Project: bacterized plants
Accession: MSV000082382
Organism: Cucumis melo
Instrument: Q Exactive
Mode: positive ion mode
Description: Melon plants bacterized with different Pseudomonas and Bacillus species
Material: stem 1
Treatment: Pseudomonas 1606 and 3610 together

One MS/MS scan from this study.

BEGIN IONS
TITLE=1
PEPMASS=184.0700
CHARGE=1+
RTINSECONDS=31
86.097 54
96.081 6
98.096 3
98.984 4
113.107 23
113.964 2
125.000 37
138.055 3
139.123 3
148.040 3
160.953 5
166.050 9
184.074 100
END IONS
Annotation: No confident match or formula.
